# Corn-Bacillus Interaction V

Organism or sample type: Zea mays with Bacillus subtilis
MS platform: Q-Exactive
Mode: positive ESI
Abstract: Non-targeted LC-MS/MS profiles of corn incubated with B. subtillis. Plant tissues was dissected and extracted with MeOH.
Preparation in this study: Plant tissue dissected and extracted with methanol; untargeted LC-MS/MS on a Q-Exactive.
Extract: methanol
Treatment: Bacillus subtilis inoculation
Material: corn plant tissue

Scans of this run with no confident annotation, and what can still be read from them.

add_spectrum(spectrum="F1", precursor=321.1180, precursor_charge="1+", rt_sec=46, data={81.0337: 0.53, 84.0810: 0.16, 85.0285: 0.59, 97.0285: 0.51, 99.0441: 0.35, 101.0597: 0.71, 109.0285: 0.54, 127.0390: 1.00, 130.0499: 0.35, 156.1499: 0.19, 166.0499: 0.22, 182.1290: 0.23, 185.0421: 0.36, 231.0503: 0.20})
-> By mass alone: 130.0499 C5H8NO3+, 127.0390 C6H7O3+, 109.0285 C6H5O2+, 101.0597 C5H9O2+, 99.0441 C5H7O2+, 97.0285 C5H5O2+, 85.0285 C4H5O2+, 84.0810 C5H10N+, 81.0337 C5H5O+. Often a marker: 84.0810 (lysine or pipecolate immonium); isomers are possible. No formula scored well. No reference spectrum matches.

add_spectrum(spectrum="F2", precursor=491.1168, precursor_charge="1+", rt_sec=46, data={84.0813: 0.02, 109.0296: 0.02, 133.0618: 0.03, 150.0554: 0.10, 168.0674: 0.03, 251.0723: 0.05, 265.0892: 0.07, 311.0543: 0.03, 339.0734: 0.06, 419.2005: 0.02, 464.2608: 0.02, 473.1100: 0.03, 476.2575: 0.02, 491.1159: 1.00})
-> Mass differences fit C6H12O6 to 311.0543. By mass alone: 84.0813 C5H10N+. Often a marker: 84.0813 (lysine or pipecolate immonium); isomers are possible. No formula scored well. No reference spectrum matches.

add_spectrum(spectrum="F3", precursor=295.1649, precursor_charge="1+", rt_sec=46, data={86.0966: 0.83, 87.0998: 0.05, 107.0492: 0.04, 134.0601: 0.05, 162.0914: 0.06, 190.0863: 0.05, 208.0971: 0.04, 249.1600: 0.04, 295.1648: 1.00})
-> Tentatively Ile-Tyr, CCC(C)C(N)C(=O)NC(Cc1ccc(O)cc1)C(=O)O or a related isomer (C15H22N2O4, [M+H]+). Class: Carboxylic acids and derivatives. Estimated probability 0.53.
Possible structures for C15H22N2O4 [M+H]+ (probability): H-Leu-Tyr-OH, CC(C)CC(N)C(=O)NC(Cc1ccc(O)cc1)C(=O)O (0.15) | Ile-Tyr, CCC(C)C(N)C(=O)NC(Cc1ccc(O)cc1)C(=O)O (0.05) | something else (0.80)
Peak formulas, by exact mass: 86.0966 C5H12N+ | 107.0492 C7H7O+ | 134.0601 C8H8NO+ | 162.0914 C10H12NO+ | 190.0863 C11H12NO2+ | 208.0971 C11H14NO3+ (loss of C4H9NO) | 249.1600 C14H21N2O2+ (loss of CH2O2) | 295.1648 C15H23N2O4+ (precursor)

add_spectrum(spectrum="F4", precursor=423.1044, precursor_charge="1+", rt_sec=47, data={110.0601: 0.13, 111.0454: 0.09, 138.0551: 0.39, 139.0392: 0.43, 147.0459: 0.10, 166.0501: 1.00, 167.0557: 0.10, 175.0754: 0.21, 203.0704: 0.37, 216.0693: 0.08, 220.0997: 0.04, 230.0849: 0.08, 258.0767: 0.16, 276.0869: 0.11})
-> [2M+H]+ of C9H9NO5; best candidate, uncertain: DIMBOA, COc1ccc2c(c1)OC(O)C(=O)N2O. This ion alone may not settle the call. Estimated probability 0.51.
Peak formulas, by exact mass: 110.0601 C6H8NO+ | 138.0551 C7H8NO2+ | 139.0392 C7H7O3+ | 166.0501 C8H8NO3+ | 175.0754 C11H11O2+ | 203.0704 C12H11O3+ | 258.0767 C14H12NO4+ | 276.0869 C14H14NO5+

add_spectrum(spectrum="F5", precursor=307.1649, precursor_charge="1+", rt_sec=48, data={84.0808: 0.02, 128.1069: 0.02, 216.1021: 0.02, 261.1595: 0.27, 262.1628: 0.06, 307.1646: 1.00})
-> Ion formula probably C16H23N2O4+. A better scan would help confirm this. Estimated probability 0.84.
Peak formulas, by exact mass: 84.0808 C5H10N+ | 128.1069 C7H14NO+ | 216.1021 C13H14NO2+ (loss of C3H9NO2) | 261.1595 C15H21N2O2+ (loss of CH2O2) | 307.1646 C16H23N2O4+ (precursor)

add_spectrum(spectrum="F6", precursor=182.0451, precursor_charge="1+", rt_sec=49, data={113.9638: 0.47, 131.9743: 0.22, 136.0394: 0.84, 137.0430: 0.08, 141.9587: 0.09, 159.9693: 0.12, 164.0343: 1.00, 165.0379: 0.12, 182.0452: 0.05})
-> Likely DIBOA, O=C1C(O)Oc2ccccc2N1O or a close isomer (C8H7NO4, [M+H]+). Estimated probability 0.76.
Possible structures for C8H7NO4 [M+H]+ (probability): DIBOA, O=C1C(O)Oc2ccccc2N1O (0.47) | O=C1Nc2ccc(O)cc2OC1O (0.04) | something else (0.49)
Peak formulas, by exact mass: 136.0394 C7H6NO2+ (loss of CH2O2) | 164.0343 C8H6NO3+ (loss of H2O) | 182.0452 C8H8NO4+ (precursor)

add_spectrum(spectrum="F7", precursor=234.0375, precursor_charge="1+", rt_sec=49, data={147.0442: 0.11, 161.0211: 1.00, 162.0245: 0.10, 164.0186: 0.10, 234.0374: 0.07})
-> [M+Na]+ of C9H9NO5; best candidate, uncertain: DIMBOA, COc1ccc2c(c1)OC(O)C(=O)N2O. This ion alone may not settle the call. Estimated probability 0.70.
Peak formulas, by exact mass: 147.0442 C9H7O2+ (loss of H2NNaO3) | 161.0211 C7H6NaO3+ (loss of C2H3NO2) | 234.0374 C9H9NNaO5+ (precursor)

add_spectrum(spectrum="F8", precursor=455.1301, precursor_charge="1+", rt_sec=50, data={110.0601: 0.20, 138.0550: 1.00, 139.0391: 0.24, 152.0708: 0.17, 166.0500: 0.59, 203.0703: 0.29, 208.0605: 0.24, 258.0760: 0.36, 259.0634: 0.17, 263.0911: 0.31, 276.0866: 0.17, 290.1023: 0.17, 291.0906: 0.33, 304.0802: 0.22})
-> Tentative formulas, best first: C20H27N2O6S2+, score 0.55. If right, neutral C20H26N2O6S2, [M+H]+. If C20H27N2O6S2+: fragments: 291.0906 C12H19O6S+, 263.0911 C14H15O5+, 259.0634 C11H15O5S+, 258.0760 C14H12NO4+, 208.0605 C10H10NO4+, 203.0703 C12H11O3+, 166.0500 C8H8NO3+, 152.0708 C8H10NO2+, 139.0391 C7H7O3+, 138.0550 C7H8NO2+, 110.0601 C6H8NO+. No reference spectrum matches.

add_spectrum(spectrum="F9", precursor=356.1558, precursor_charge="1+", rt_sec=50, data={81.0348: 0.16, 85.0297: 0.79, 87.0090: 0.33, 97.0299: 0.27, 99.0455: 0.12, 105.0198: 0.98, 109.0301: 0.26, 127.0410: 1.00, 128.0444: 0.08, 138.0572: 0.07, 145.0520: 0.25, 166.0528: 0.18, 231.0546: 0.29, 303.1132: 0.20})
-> Ion formula probably C13H26NO10+. This ion alone may not settle the call.

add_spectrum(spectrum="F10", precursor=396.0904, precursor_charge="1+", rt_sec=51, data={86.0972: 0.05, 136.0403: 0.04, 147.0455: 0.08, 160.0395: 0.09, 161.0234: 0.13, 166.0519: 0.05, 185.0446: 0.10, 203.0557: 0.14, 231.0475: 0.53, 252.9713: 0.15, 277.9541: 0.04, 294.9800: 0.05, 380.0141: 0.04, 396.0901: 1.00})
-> Tentatively DIMBOA + O-Hex, COc1ccc2c(c1)OC(OC1OC(CO)C(O)C(O)C1O)C(=O)N2O or a related isomer (C15H19NO10, [M+Na]+). A better scan would help confirm this. Estimated probability 0.63.
Possible structures for C15H19NO10 [M+Na]+ (probability): DIMBOA + O-Hex, COc1ccc2c(c1)OC(OC1OC(CO)C(O)C(O)C1O)C(=O)N2O (0.63) | O=C1C(OC2OC(CO)C(O)C(O)C2O)Oc2cc(CO)ccc2N1O (0.04) | COC(=O)CC(C=CC(=O)O)=C(C#N)OC1OC(CO)C(O)C(O)C1O (0.03) | something else (0.30)
Peak formulas, by exact mass: 86.0972 C5H12N+ | 136.0403 C7H6NO2+ | 160.0395 C9H6NO2+ | 161.0234 C9H5O3+ | 185.0446 C8H9O5+ | 203.0557 C8H11O6+ | 231.0475 C7H12NaO7+ | 396.0901 C15H19NNaO10+ (precursor)

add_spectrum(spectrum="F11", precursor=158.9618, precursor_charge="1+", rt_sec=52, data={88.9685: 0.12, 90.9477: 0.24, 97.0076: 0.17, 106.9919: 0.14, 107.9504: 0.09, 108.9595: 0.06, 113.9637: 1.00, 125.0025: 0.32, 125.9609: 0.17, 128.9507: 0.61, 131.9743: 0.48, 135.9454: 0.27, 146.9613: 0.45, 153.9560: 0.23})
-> Likely inorganic or metal-containing ion. Estimated probability 0.80.

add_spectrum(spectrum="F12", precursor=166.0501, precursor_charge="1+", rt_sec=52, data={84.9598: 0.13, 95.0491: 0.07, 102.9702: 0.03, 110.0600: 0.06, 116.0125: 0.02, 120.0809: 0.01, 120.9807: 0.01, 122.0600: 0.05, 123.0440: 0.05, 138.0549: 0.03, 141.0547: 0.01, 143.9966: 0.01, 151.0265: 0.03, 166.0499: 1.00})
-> Composition C8H8NO3+; not identified further. Possibly formed in the source. Estimated probability 1.00.
Peak formulas, by exact mass: 95.0491 C6H7O+ (loss of C2HNO2) | 110.0600 C6H8NO+ (loss of C2O2) | 122.0600 C7H8NO+ (loss of CO2) | 123.0440 C7H7O2+ (loss of HNCO) | 138.0549 C7H8NO2+ (loss of CO) | 151.0265 C7H5NO3+• | 166.0499 C8H8NO3+ (precursor)

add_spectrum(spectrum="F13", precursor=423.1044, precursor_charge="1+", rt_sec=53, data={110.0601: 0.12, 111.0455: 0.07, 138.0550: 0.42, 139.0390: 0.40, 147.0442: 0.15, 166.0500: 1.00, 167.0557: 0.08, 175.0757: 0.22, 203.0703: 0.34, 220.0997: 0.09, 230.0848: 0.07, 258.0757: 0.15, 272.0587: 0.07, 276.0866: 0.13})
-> Ion formula probably C18H19N2O10+. This ion alone may not settle the call. Estimated probability 0.60.
Peak formulas, by exact mass: 110.0601 C6H8NO+ | 138.0550 C7H8NO2+ | 139.0390 C7H7O3+ | 147.0442 C9H7O2+ | 166.0500 C8H8NO3+ | 175.0757 C11H11O2+ | 203.0703 C12H11O3+ | 258.0757 C14H12NO4+ | 276.0866 C14H14NO5+

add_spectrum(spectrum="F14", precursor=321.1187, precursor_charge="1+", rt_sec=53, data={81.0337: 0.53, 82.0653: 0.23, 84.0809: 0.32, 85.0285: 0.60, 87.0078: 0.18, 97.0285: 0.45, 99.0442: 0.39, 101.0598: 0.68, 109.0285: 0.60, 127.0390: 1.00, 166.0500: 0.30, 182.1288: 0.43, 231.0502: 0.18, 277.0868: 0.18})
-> By mass alone: 127.0390 C6H7O3+, 109.0285 C6H5O2+, 101.0598 C5H9O2+, 99.0442 C5H7O2+, 97.0285 C5H5O2+, 87.0078 C3H3O3+, 85.0285 C4H5O2+, 84.0809 C5H10N+, 82.0653 C5H8N+, 81.0337 C5H5O+. Often a marker: 84.0809 (lysine or pipecolate immonium); isomers are possible. No formula scored well. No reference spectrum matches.

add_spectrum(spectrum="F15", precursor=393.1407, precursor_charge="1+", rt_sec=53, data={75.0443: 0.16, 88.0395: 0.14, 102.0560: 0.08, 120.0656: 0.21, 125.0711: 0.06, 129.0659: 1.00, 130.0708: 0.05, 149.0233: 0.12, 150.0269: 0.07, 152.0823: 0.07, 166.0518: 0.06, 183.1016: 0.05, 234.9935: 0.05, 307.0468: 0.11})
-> By mass alone: 152.0823 C7H10N3O+, 129.0659 C5H9N2O2+, 125.0711 C6H9N2O+, 120.0656 C4H10NO3+, 88.0395 C3H6NO2+, 75.0443 C3H7O2+. Tentative formulas, best first: C17H21N4O7+, score 0.23. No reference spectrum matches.

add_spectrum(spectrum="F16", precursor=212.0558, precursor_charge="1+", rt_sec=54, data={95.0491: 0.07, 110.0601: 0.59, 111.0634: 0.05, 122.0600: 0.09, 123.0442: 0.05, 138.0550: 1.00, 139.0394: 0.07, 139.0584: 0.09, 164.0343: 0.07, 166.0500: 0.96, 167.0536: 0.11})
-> [M+H]+ of C9H9NO5, probably DIMBOA, COc1ccc2c(c1)OC(O)C(=O)N2O. Class: Benzoxazines. Estimated probability 0.78.
Possible structures for C9H9NO5 [M+H]+ (probability): DIMBOA, COc1ccc2c(c1)OC(O)C(=O)N2O (0.78) | something else (0.22)
Peak formulas, by exact mass: 95.0491 C6H7O+ | 110.0601 C6H8NO+ | 122.0600 C7H8NO+ (loss of C2H2O4) | 123.0442 C7H7O2+ (loss of C2H3NO3) | 138.0550 C7H8NO2+ (loss of C2H2O3) | 139.0394 C7H7O3+ (loss of C2H3NO2) | 164.0343 C8H6NO3+ (loss of CH4O2) | 166.0500 C8H8NO3+ (loss of CH2O2)

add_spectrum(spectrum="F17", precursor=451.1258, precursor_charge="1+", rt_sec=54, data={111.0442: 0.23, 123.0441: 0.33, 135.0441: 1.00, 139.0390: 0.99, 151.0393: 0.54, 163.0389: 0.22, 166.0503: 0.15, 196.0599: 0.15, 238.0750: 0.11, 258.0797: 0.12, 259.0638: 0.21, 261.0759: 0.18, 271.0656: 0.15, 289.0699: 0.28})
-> By mass alone: 139.0390 C7H7O3+, 123.0441 C7H7O2+, 111.0442 C6H7O2+. No formula scored well. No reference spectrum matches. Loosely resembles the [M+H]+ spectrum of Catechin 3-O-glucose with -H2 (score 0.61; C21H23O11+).

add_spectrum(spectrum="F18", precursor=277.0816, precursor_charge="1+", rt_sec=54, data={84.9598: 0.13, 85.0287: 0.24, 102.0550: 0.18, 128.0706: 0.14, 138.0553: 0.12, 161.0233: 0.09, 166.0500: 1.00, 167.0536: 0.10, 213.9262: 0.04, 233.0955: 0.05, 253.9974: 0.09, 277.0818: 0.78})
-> Tentative formulas, best first: C13H13N2O5+, score 0.87. If right, neutral C13H12N2O5, [M+H]+. If C13H13N2O5+: assigned ions: 166.0500 C8H8NO3+, 161.0233 C9H5O3+, 138.0553 C7H8NO2+, 102.0550 C4H8NO2+, 85.0287 C4H5O2+. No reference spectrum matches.

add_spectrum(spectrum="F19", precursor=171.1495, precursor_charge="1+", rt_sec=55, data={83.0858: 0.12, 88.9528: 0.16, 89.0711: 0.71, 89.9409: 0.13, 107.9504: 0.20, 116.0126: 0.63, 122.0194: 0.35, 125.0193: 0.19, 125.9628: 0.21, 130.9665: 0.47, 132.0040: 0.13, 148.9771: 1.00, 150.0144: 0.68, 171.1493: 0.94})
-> Ion formula probably C9H19N2O+. A better scan would help confirm this. Some main peaks are unassigned, so the spectrum may be mixed.

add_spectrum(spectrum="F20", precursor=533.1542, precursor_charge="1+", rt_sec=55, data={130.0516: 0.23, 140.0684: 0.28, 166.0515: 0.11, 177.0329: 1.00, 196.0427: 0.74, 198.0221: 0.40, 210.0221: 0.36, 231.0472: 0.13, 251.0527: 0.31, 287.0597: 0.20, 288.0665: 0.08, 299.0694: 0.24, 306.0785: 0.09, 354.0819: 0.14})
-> Ion C20H29N4O11S+, likely [M+H]+ of C20H28N4O11S; structure open. Class: Carboxylic acids and derivatives. Estimated probability 0.79.
Peak formulas, by exact mass: 140.0684 C5H8N4O+• | 196.0427 C9H10NO2S+ | 198.0221 C8H8NO3S+ | 210.0221 C9H8NO3S+ | 231.0472 C13H11O2S+ | 251.0527 C16H11OS+ | 287.0597 C13H11N4O2S+ | 299.0694 C12H15N2O5S+

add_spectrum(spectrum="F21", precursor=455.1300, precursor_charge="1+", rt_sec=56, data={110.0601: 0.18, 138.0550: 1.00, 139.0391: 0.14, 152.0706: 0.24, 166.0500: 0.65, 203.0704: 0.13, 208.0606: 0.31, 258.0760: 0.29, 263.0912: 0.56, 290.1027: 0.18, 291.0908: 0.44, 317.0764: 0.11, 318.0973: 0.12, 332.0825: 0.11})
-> Tentative formulas, best first: C20H27N2O6S2+, score 0.51. If right, neutral C20H26N2O6S2, [M+H]+. If C20H27N2O6S2+: main product ions: 317.0764 C15H13N2O6+, 291.0908 C12H19O6S+, 263.0912 C14H15O5+, 258.0760 C14H12NO4+, 208.0606 C10H10NO4+, 203.0704 C12H11O3+, 166.0500 C8H8NO3+, 152.0706 C8H10NO2+, 139.0391 C7H7O3+, 138.0550 C7H8NO2+, 110.0601 C6H8NO+. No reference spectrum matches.

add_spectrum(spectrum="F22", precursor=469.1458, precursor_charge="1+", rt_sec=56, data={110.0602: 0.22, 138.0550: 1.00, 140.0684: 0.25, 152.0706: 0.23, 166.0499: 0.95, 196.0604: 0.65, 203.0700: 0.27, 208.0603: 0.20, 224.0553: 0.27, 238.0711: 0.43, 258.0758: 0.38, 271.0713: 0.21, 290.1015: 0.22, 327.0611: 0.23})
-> By mass alone: 152.0706 C8H10NO2+, 138.0550 C7H8NO2+, 110.0602 C6H8NO+. No formula scored well. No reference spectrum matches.

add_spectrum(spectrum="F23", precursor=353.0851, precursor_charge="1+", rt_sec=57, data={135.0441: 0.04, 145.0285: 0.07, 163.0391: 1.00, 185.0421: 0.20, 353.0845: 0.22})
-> Likely Vanillic acid 4-beta-d-glucoside, COc1cc(C(=O)O)ccc1OC1OC(CO)C(O)C(O)C1O or a close isomer (C14H18O9, [M+Na]+). Estimated probability 0.78.
Possible structures for C14H18O9 [M+Na]+ (probability): Vanillic acid 4-beta-d-glucoside, COc1cc(C(=O)O)ccc1OC1OC(CO)C(O)C(O)C1O (0.10) | something else (0.90)
Peak formulas, by exact mass: 135.0441 C8H7O2+ | 145.0285 C9H5O2+ | 163.0391 C9H7O3+ | 185.0421 C6H10NaO5+ | 353.0845 C14H18NaO9+ (precursor)

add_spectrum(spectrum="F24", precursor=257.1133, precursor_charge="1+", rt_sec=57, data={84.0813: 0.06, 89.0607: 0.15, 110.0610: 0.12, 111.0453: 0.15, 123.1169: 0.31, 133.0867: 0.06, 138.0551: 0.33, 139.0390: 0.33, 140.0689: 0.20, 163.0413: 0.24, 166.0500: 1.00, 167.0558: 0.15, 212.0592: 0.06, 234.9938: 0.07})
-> Ion formula probably C11H17N2O5+. Estimated probability 0.51.
Peak formulas, by exact mass: 84.0813 C5H10N+ | 89.0607 C4H9O2+ | 110.0610 C6H8NO+ | 123.1169 C9H15+ | 133.0867 C6H13O3+ | 138.0551 C7H8NO2+ | 139.0390 C7H7O3+ | 166.0500 C8H8NO3+ (loss of C3H9NO2)

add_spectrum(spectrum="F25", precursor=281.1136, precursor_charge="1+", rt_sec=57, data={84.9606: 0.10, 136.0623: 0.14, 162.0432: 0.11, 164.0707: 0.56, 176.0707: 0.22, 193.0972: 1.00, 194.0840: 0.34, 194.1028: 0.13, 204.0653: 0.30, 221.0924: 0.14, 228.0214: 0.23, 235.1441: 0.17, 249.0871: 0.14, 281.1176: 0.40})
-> Ion formula probably C13H17N2O5+. Estimated probability 0.61.
Peak formulas, by exact mass: 136.0623 C7H8N2O+• | 162.0432 C8H6N2O2+• | 164.0707 C9H10NO2+ | 176.0707 C10H10NO2+ | 193.0972 C10H13N2O2+ (loss of C3H4O3) | 204.0653 C11H10NO3+ (loss of C2H7NO2) | 221.0924 C11H13N2O3+ (loss of C2H4O2) | 249.0871 C12H13N2O4+ (loss of CH4O)

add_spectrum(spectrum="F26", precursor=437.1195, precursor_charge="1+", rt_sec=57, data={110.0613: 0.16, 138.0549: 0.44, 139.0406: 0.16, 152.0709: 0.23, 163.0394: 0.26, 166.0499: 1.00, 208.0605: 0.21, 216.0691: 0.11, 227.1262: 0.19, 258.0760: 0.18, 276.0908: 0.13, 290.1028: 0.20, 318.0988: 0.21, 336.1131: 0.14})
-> By mass alone: 152.0709 C8H10NO2+, 138.0549 C7H8NO2+. No formula scored well. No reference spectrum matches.

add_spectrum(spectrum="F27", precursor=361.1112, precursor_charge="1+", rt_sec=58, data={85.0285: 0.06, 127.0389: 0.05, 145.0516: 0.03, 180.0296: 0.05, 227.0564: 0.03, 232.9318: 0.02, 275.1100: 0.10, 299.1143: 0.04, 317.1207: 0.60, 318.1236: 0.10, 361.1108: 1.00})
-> Ion C13H22NaO10+, likely [M+Na]+ of C13H22O10; structure open. A better scan would help confirm this. Estimated probability 0.76.
Possible structures for C13H22O10 [M+Na]+ (probability): CC(O)C(C)OC1OC(COC(=O)CC(=O)O)C(O)C(O)C1O (in silico) (0.10) | something else (0.90)
Peak formulas, by exact mass: 85.0285 C4H5O2+ | 127.0389 C6H7O3+ | 275.1100 C10H20NaO7+ (loss of C3H2O3) | 317.1207 C12H22NaO8+ (loss of CO2) | 361.1108 C13H22NaO10+ (precursor)

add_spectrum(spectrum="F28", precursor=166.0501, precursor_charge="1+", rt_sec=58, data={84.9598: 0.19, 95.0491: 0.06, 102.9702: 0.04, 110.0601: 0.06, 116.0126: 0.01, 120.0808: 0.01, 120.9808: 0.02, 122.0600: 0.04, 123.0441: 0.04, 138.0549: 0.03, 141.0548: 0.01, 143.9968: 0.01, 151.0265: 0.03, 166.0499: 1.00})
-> Composition C8H8NO3+; not identified further. Possibly formed in the source. Estimated probability 0.98.
Peak formulas, by exact mass: 95.0491 C6H7O+ (loss of C2HNO2) | 110.0601 C6H8NO+ (loss of C2O2) | 122.0600 C7H8NO+ (loss of CO2) | 123.0441 C7H7O2+ (loss of HNCO) | 138.0549 C7H8NO2+ (loss of CO) | 151.0265 C7H5NO3+• | 166.0499 C8H8NO3+ (precursor)

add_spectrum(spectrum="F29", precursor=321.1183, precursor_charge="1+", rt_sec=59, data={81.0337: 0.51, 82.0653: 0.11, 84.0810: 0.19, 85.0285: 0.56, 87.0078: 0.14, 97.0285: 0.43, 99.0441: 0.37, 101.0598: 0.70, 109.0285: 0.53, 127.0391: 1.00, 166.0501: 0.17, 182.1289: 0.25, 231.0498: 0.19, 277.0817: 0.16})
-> By mass alone: 127.0391 C6H7O3+, 109.0285 C6H5O2+, 101.0598 C5H9O2+, 99.0441 C5H7O2+, 97.0285 C5H5O2+, 87.0078 C3H3O3+, 85.0285 C4H5O2+, 84.0810 C5H10N+, 82.0653 C5H8N+, 81.0337 C5H5O+. Often a marker: 84.0810 (lysine or pipecolate immonium); isomers are possible. No formula scored well. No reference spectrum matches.
